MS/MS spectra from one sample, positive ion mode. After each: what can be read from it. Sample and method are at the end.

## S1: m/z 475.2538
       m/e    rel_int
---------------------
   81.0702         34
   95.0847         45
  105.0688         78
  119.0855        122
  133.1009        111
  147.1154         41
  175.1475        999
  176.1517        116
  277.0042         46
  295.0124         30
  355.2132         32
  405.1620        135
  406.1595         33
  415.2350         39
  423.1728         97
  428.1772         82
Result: Tentative composition C23H39O10+. A better scan would help confirm this. RT 4.3 min.

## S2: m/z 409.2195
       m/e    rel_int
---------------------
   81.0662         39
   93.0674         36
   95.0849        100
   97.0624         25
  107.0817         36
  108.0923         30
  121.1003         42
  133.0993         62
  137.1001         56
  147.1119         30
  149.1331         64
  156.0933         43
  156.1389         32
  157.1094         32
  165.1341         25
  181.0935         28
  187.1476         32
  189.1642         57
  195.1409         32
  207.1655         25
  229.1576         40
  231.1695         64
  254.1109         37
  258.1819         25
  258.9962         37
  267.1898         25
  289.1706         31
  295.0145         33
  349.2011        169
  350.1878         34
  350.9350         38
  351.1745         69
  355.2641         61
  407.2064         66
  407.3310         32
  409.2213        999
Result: Fragments with one fitting formula: 147.1119 C6H15N2O2+, 121.1003 C9H13+, 95.0849 C7H11+. RT 4.3 min.

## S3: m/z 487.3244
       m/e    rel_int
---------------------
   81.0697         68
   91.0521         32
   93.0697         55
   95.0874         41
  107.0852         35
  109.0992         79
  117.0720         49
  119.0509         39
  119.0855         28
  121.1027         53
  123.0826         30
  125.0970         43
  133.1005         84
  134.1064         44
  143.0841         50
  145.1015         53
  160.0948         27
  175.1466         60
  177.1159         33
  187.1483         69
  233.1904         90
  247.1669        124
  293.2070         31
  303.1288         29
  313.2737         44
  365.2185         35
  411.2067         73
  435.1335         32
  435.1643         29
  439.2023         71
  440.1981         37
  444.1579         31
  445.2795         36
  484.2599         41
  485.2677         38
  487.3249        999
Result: Tentative composition C24H48NaO8+. RT 4.2 min.

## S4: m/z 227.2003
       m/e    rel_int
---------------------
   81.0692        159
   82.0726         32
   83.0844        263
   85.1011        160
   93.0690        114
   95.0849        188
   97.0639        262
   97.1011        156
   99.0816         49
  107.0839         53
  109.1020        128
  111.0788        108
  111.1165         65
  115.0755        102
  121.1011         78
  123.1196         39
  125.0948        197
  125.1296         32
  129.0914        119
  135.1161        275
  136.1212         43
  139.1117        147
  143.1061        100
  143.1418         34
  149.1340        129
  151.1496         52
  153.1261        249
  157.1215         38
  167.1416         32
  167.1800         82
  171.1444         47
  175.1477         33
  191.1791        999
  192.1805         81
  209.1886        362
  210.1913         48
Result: Precursor loses H2O to 209.1886, 2 H2O to 191.1791. [M+H]+ of C14H26O2; a weak lead is delta-Tetradecalactone, CCCCCCCCCC1CCCC(=O)O1 or something close to it. RT 4.2 min.
Possible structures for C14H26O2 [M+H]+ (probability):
  delta-Tetradecalactone, CCCCCCCCCC1CCCC(=O)O1 0.36
  gamma-Tetradecalactone, CCCCCCCCCCC1CCC(=O)O1 0.07
  8-heptyloxocan-2-one, CCCCCCCC1CCCCCC(=O)O1 0.04
  other 0.53

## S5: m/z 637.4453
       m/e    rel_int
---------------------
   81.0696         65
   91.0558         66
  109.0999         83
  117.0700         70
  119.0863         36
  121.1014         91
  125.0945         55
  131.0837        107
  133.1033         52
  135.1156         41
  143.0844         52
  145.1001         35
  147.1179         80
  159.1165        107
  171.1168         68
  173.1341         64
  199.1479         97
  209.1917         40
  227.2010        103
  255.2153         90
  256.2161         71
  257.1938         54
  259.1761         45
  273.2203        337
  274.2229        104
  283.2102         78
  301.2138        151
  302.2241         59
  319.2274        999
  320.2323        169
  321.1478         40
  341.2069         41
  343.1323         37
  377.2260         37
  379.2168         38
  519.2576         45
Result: Possibly a dimer of the ion at 319.2274. Fragments with one fitting formula: 171.1168 C13H15+, 159.1165 C12H15+, 117.0700 C9H9+, 81.0696 C6H9+. RT 4.2 min.

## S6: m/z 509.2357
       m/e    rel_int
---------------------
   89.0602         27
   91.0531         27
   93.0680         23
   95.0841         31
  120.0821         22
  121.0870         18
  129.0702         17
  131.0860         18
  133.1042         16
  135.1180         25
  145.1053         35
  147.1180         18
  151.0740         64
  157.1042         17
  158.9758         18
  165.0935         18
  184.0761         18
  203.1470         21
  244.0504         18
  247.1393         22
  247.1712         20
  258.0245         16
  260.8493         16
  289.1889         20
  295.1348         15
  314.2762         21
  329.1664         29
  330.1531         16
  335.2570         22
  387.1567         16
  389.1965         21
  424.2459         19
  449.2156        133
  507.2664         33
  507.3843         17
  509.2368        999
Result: Unassigned. RT 4.3 min.

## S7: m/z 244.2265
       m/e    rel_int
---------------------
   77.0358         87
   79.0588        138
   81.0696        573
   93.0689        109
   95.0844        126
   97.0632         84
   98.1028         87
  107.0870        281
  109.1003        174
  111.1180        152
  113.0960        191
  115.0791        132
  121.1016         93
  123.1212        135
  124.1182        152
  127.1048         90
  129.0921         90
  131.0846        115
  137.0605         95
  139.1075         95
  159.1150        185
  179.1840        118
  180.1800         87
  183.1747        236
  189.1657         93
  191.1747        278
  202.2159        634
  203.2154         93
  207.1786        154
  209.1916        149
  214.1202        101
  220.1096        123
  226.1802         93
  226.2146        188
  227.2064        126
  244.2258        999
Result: Precursor loses H2O to 226.2146, C2H2O to 202.2159. Tentative composition C14H30NO2+. A better scan would help confirm this. RT 4.2 min.

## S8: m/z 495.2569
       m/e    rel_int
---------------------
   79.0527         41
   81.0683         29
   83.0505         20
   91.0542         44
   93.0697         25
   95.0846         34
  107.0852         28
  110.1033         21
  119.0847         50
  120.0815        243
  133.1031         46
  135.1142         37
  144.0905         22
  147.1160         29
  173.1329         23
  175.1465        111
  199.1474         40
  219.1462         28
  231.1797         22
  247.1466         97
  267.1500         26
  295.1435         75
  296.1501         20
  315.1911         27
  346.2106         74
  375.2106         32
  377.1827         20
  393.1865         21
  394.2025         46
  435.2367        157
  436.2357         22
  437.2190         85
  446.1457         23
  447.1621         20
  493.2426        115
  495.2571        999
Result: Precursor loses C6H12O6 to 315.1911. Fragments with one fitting formula: 147.1160 C11H15+, 119.0847 C9H11+, 107.0852 C8H11+, 93.0697 C7H9+, 91.0542 C7H7+. RT 4.3 min.

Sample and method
Sample origin: Homo sapiens
Instrument: maXis
Extract: 90% ethanol
Method: RP C18 LC-MS/MS positive, maXis qTOF
Material: feces (swab extract)
Study: AMG 500 antibiotics 09222016
Tags: Fecal, American Gut, antibiotic
